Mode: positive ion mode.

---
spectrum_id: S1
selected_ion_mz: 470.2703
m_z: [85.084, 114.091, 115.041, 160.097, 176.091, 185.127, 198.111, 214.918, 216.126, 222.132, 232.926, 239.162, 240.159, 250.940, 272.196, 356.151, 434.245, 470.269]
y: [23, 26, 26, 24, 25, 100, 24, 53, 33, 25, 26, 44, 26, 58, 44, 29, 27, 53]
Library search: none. No formula scored well. Elutes at 0.3 min.

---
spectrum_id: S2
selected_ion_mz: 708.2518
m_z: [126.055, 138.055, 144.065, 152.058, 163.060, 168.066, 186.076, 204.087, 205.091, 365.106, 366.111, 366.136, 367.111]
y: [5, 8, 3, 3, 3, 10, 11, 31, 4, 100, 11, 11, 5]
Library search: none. Tentative formulas, best first: C33H42NO16+, score 0.41. Elutes at 0.4 min.

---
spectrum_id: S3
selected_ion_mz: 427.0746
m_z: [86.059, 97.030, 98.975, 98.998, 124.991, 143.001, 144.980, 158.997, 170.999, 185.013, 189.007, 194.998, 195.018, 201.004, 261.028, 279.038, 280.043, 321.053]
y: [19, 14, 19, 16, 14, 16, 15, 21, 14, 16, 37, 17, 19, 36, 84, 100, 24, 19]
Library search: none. No formula scored well. Small ions: 97.030 C5H5O2+, 86.059 C4H8NO+. Elutes at 0.6 min.

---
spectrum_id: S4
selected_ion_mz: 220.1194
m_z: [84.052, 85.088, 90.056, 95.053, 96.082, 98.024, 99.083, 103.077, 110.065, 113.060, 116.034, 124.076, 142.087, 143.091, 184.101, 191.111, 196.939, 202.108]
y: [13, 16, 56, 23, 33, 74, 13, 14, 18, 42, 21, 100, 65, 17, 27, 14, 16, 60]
Likely pantothenic acid, CC(C)(CO)C(O)C(=O)NCCC(=O)O (C9H17NO5, [M+H]+). Elutes at 0.8 min.
Chance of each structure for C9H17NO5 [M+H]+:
pantothenic acid, CC(C)(CO)C(O)C(=O)NCCC(=O)O 0.87
not listed 0.13
Peaks:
90.056 = C3H8NO2+
96.082 = C6H10N+
98.024 = C4H4NO2+
113.060 = C6H9O2+
116.034 = C4H6NO3+ from *C(=O)NCCC(=O)O
124.076 = C7H10NO+ (C2H8O4 lost)
142.087 = C7H12NO2+ (C2H6O3 lost)
202.108 = C9H16NO4+ (H2O lost)

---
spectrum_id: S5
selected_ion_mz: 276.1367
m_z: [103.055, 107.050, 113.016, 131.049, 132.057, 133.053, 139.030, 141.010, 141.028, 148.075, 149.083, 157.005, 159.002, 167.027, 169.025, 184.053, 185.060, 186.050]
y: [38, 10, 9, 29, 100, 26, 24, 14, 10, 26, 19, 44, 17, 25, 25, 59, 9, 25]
Probably not a sample metabolite as such: calcium adduct ion, CaC10H24N2O4+. Elutes at 1.2 min.

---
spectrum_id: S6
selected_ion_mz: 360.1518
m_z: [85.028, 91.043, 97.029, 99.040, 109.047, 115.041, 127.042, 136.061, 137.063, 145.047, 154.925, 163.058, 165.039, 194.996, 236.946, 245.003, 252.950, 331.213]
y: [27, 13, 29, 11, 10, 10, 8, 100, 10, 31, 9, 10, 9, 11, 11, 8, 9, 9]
Best ion formula, uncertain: C12H26NO11+. Elutes at 1.5 min.
Peaks:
85.028 = C4H5O2+
97.029 = C5H5O2+
165.039 = C5H9O6+

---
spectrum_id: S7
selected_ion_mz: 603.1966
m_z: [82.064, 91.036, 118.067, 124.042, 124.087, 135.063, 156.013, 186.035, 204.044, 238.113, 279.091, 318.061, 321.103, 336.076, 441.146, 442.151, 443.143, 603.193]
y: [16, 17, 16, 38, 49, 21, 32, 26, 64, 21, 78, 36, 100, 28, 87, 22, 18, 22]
[M+H]+ of C24H34N4O12S; a weak lead is Cc1cc(C)nc(NS(=O)(=O)c2ccc(NC3OC(CO)C(OC4OC(CO)C(O)C(O)C4O)C(O)C3O)cc2)n1 or something close to it. Class: Benzene and substituted derivatives. Elutes at 1.7 min.
Chance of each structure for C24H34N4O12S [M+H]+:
Cc1cc(C)nc(NS(=O)(=O)c2ccc(NC3OC(CO)C(OC4OC(CO)C(O)C(O)C4O)C(O)C3O)cc2)n1 0.57
not listed 0.43
Peaks:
82.064 = C5H8N+
118.067 = C5H12NS+
124.042 = C3H10NO2S+
124.087 = C6H10N3+
336.076 = C12H18NO8S+
441.146 = C18H25N4O7S+
603.193 = precursor

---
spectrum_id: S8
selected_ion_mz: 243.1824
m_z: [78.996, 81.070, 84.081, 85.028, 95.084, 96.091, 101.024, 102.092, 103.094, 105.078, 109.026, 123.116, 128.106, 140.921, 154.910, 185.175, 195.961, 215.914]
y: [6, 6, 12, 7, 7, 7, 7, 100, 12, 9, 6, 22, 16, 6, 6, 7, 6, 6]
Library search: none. Tentative formulas, best first: C11H23N4O2+, score 0.21. Small ions: 84.081 C5H10N+. Elutes at 2.3 min.

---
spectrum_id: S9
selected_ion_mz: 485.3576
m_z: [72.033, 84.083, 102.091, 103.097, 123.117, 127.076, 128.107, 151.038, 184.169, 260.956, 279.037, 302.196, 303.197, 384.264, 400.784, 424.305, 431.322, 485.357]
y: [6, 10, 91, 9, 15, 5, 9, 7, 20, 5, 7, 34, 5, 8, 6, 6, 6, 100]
Tentatively CC1(C)CC(OC(=O)CCC(=O)OC2CC(C)(C)N(CCO)C(C)(C)C2)CC(C)(C)N1CCO (C26H48N2O6, [M+H]+). A better scan would help confirm this. Elutes at 2.4 min.
Chance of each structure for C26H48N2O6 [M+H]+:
CC1(C)CC(OC(=O)CCC(=O)OC2CC(C)(C)N(CCO)C(C)(C)C2)CC(C)(C)N1CCO 0.53
CCON1C(C)(C)CC(OC(=O)CCC(=O)OC2CC(C)(C)N(OCC)C(C)(C)C2)CC1(C)C 0.03
not listed 0.44
Peaks:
102.091 = C5H12NO+
123.117 = C9H15+
127.076 = C7H11O2+
128.107 = C7H14NO+
151.038 = C8H7O3+
184.169 = C11H22NO+
302.196 = C15H28NO5+
424.305 = C24H42NO5+ (C2H7NO lost)
485.357 = precursor

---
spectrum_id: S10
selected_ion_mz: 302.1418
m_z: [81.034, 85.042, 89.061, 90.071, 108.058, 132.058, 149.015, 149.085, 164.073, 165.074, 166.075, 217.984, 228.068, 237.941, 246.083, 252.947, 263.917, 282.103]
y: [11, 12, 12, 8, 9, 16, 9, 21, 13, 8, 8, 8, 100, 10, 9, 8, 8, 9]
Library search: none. Tentative formulas, best first: C14H24NO4S+, score 0.15. Small ions: 89.061 C4H9O2+. Elutes at 2.6 min.

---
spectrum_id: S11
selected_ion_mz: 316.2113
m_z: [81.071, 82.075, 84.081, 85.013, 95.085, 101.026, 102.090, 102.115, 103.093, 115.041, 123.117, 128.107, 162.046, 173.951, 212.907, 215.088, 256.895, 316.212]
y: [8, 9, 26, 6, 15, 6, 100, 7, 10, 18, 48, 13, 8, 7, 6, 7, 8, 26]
Best ion formula, uncertain: C16H30NO5+. Elutes at 2.6 min.
Chance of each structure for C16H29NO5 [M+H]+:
COC(=O)CCC(=O)OCCN1C(C)(C)CC(O)CC1(C)C 0.40
not listed 0.60
Peaks:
81.071 = C6H9+
84.081 = C5H10N+
95.085 = C7H11+
102.090 = C5H12NO+
115.041 = C5H7O3+
123.117 = C9H15+
128.107 = C7H14NO+
316.212 = precursor

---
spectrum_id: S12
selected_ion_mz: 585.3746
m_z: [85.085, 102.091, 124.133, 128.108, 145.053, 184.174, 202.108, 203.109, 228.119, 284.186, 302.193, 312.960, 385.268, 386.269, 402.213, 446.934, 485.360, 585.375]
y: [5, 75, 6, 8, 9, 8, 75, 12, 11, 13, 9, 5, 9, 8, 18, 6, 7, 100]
Best ion formula, uncertain: C30H53N2O9+. Elutes at 2.9 min.
Peaks:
102.091 = C5H12NO+
128.108 = C7H14NO+
202.108 = C9H16NO4+
284.186 = C15H26NO4+
302.193 = C22H24N+
385.268 = C20H37N2O5+
402.213 = C19H32NO8+
485.360 = C26H49N2O6+
585.375 = precursor

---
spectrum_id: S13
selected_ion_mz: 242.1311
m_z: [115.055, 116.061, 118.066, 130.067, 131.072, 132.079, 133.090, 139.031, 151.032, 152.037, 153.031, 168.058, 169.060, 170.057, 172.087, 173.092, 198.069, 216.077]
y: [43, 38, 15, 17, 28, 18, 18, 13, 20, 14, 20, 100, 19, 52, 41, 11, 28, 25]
Tentatively threo-Dihydrobupropion, CC(NC(C)(C)C)C(O)c1cccc(Cl)c1 (C13H20ClNO, [M+H]+). Elutes at 3.8 min.

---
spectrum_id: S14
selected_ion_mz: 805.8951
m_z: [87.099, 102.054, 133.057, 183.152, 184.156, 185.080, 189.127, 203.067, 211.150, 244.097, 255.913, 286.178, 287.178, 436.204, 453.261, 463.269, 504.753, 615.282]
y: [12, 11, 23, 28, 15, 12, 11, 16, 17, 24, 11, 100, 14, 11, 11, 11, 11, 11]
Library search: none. No formula scored well. Small ions: 102.054 C4H8NO2+. Elutes at 3.9 min.

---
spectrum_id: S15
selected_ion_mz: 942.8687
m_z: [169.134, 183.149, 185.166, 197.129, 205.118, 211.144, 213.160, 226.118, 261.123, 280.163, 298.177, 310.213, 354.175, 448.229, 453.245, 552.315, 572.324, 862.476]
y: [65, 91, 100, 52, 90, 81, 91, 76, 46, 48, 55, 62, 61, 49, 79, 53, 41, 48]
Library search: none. No formula scored well. Elutes at 4.6 min.

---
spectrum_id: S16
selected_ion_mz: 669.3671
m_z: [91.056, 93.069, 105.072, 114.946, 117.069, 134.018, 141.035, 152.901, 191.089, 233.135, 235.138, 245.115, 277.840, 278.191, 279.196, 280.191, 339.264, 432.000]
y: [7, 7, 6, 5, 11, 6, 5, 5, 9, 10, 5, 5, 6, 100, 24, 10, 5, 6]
Best ion formula, uncertain: C42H50N2NaO4+. A better scan would help confirm this. Elutes at 4.9 min.
Chance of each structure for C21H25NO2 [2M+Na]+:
CN(C)CCCC1(OC=O)c2ccccc2CCc2ccccc21 (in silico) 0.12
not listed 0.88
Peaks:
91.056 = C7H7+
105.072 = C8H9+
117.069 = C9H9+
233.135 = C18H17+
245.115 = C13H18NaO3+

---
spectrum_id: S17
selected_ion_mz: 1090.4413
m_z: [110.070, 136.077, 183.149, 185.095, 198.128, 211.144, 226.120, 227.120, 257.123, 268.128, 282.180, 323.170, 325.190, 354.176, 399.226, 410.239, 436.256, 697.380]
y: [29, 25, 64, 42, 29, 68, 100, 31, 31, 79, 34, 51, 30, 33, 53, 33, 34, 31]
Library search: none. No formula scored well. Elutes at 5.2 min.

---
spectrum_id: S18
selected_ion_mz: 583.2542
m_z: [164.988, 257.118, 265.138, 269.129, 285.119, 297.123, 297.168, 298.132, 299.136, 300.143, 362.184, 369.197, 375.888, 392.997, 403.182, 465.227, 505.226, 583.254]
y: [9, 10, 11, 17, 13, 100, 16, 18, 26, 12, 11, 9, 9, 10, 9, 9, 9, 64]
Best ion formula, uncertain: C33H35N4O6+. Elutes at 5.4 min.
Chance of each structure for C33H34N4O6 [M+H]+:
C=CC1=C(C)C(=O)NC1=Cc1[nH]c(Cc2[nH]c3c(c2CCC(=O)O)C(C)C2=C(C=C)C(=O)NC2=C3)c(CCC(=O)O)c1C 0.06
COc1cn2c(c(Cc3c4n(cc(OC)c3=O)-c3c(ccnc3CC(C)C)C4O)c1=O)C(=O)c1ccnc(CC(C)C)c1-2 (in silico) 0.04
not listed 0.90
Peaks:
257.118 = C16H17O3+
265.138 = C10H21N2O6+
269.129 = C16H17N2O2+
285.119 = C11H17N4O5+
299.136 = C12H19N4O5+
300.143 = C14H22NO6+
369.197 = C25H25N2O+
403.182 = C28H23N2O+
505.226 = C31H29N4O3+ (C2H6O3 lost)
583.254 = precursor

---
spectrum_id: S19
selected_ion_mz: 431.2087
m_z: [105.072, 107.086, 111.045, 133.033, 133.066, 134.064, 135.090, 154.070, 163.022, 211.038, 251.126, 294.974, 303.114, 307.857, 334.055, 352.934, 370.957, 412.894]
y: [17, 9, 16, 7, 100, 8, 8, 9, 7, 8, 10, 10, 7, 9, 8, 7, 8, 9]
Best ion formula, uncertain: C24H31O7+. A better scan would help confirm this. Elutes at 5.8 min.
Peaks:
105.072 = C8H9+
107.086 = C8H11+
111.045 = C6H7O2+
133.066 = C9H9O+
163.022 = C5H7O6+
211.038 = C13H7O3+
251.126 = C14H19O4+

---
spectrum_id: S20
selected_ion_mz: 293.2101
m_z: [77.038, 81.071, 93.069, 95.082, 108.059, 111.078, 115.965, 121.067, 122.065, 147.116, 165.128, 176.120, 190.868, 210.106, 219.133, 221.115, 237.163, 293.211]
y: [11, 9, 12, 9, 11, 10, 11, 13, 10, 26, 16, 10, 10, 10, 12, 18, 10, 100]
Ion formula C18H29O3+; adduct and structure open. A better scan would help confirm this. Elutes at 6.4 min.

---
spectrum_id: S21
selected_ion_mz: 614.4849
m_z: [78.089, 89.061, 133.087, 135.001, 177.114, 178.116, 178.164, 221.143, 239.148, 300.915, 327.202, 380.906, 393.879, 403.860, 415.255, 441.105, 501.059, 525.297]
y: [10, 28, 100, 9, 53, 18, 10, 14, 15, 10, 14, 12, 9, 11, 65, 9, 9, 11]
C31H68NO10+; most likely C31H64O10 as [M+NH4]+. No structure assigned. Elutes at 7.8 min.
Chance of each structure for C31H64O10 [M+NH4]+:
CCCCCCCCCCCCCOCCOCCOCCOCCOCCOCCOCCOCCOCCO 0.23
CC(C)CCCCCCCCCCOCCOCCOCCOCCOCCOCCOCCOCCOCCO 0.03
not listed 0.74
Peaks:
89.061 = C4H9O2+
133.087 = C6H13O3+
177.114 = C8H17O4+
239.148 = C10H23O6+
327.202 = C14H31O8+
415.255 = C18H39O10+

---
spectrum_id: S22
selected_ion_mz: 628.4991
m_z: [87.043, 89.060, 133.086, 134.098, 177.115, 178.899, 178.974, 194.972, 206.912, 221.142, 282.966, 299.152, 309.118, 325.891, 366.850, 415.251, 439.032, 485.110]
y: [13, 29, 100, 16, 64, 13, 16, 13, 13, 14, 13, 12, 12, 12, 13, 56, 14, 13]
Best ion formula, uncertain: C32H70NO10+. Elutes at 8.1 min.
Peaks:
87.043 = C4H7O2+
89.060 = C4H9O2+
133.086 = C6H13O3+
299.152 = C15H23O6+
415.251 = C18H39O10+

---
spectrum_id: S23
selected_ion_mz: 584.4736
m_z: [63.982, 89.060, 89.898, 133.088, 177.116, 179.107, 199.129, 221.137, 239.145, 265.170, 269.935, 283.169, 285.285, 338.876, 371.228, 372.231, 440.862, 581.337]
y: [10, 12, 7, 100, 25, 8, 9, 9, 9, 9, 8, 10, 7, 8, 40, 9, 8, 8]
Best ion formula, uncertain: C30H66NO9+. Elutes at 8.2 min.
Peaks:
89.060 = C4H9O2+
133.088 = C6H13O3+
179.107 = C11H15O2+
221.137 = C10H21O5+
239.145 = C17H19O+
371.228 = C16H35O9+

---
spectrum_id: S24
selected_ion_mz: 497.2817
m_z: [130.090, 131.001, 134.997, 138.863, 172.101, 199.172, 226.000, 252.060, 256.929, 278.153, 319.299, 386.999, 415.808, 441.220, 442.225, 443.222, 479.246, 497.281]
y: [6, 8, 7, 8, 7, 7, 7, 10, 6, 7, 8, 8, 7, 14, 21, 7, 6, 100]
Ion formula C28H43NaO4P+; adduct and structure open. This ion alone may not settle the call. Elutes at 8.8 min.

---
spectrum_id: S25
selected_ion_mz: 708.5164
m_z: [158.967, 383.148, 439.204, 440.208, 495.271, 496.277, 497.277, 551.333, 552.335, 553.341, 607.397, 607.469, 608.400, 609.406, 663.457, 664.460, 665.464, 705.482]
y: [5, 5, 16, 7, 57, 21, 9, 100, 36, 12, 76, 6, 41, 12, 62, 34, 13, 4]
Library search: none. Tentative formulas, best first: C37H75NO9P+, score 0.26. Losses from the precursor: C2H7N to 663.457. Elutes at 11.6 min.

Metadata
Species: Homo sapiens
Acquired on: maXis
Study design: Untargeted LC-MS metabolomics of human breast milk samples to detect maternal drugs and dietary compounds in milk. The runs are milk samples from mothers plus blanks; there is no experimental group design.
Sample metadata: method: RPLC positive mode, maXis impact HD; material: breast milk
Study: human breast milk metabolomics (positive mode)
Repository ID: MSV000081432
